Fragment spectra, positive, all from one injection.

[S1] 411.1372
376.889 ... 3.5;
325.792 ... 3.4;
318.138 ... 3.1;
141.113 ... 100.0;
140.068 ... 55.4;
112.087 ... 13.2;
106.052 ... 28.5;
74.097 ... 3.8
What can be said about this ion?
Formula: undetermined. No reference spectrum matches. Retention 2.5 min.

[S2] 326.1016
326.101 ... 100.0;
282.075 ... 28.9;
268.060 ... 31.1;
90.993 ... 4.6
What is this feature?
Ion formula C18H16NO5+; adduct and structure open. A better scan would help confirm this. Estimated probability 0.96. Retention 2.6 min.
Fragment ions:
m/z 268.060 C15H10NO4+
m/z 282.075 C16H12NO4+
m/z 326.101 C18H16NO5+ precursor

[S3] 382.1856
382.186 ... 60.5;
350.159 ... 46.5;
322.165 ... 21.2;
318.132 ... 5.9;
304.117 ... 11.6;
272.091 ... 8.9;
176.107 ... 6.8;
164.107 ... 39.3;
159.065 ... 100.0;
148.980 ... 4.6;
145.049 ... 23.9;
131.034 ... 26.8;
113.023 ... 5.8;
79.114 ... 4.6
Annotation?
Precursor loses CH4O to 350.159, C2H4O2 to 322.165. Ranked ion formulas (unconfirmed): C19H28NO7+ 0.88. If C19H28NO7+: assigned ions: 350.159 C18H24NO6+, 322.165 C17H24NO5+, 318.132 C17H20NO5+, 304.117 C16H18NO5+, 176.107 C11H14NO+, 164.107 C10H14NO+, 159.065 C7H11O4+, 145.049 C6H9O4+, 131.034 C5H7O4+, 113.023 C5H5O3+. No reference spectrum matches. Retention 2.6 min.

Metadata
Acquired on: Q Exactive
Run type: standard
Method: C18 RP-UHPLC Q Exactive positive
Material: standard mix
Project: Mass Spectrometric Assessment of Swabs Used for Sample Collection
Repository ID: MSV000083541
